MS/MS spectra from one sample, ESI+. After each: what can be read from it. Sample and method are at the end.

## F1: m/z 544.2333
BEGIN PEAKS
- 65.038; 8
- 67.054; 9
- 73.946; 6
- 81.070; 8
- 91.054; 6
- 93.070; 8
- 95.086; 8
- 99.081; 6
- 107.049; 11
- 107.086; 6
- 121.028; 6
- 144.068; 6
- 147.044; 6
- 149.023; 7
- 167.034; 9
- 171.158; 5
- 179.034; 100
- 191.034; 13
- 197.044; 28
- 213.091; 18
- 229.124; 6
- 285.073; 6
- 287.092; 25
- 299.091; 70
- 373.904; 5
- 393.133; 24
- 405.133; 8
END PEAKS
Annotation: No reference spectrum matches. Formula candidates: C32H34NO7+ (97% of fragment height). If right, neutral C32H33NO7, [M+H]+. If C32H34NO7+: fragments: 405.133 C24H21O6+, 393.133 C23H21O6+, 299.091 C17H15O5+, 287.092 C16H15O5+, 213.091 C14H13O2+, 197.044 C9H9O5+, 191.034 C10H7O4+, 179.034 C9H7O4+, 167.034 C8H7O4+, 149.023 C8H5O3+, 147.044 C9H7O2+, 121.028 C7H5O2+, 107.086 C8H11+, 107.049 C7H7O+, 99.081 C6H11O+, 95.086 C7H11+, 93.070 C7H9+, 91.054 C7H7+, 81.070 C6H9+, 67.054 C5H7+, 65.038 C5H5+. Retention 400 s.

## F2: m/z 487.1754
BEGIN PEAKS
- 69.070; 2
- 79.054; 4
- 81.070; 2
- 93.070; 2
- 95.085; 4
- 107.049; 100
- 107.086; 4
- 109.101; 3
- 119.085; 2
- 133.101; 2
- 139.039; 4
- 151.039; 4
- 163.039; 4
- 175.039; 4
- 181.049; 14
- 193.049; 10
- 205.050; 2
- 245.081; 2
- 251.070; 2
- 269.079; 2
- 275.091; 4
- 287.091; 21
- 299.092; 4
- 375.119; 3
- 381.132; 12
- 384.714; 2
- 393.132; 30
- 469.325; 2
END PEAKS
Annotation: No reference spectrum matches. Formula candidates: C29H27O7+ (94% of fragment height); C21H31N2O9S+ (97% of fragment height). If C29H27O7+: main product ions: 393.132 C23H21O6+, 381.132 C22H21O6+, 287.091 C16H15O5+, 275.091 C15H15O5+, 193.049 C10H9O4+, 181.049 C9H9O4+, 139.039 C7H7O3+, 107.049 C7H7O+. Retention 412 s.

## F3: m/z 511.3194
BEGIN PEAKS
- 123.116; 5 <C9H15+>
- 149.096; 28 <C10H13O+>
- 191.026; 5 <C12H8K+>
- 339.289; 18 <C21H39O3+>
- 470.072; 6
- 511.319; 100 <C30H48KO4+ precursor>
END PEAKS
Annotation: Best ion formula, uncertain: C30H48KO4+. Another ion of the same compound would help confirm this. (p = 0.62). Retention 502 s.

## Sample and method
Sample origin: Mus musculus
Acquired on: Q Exactive
Study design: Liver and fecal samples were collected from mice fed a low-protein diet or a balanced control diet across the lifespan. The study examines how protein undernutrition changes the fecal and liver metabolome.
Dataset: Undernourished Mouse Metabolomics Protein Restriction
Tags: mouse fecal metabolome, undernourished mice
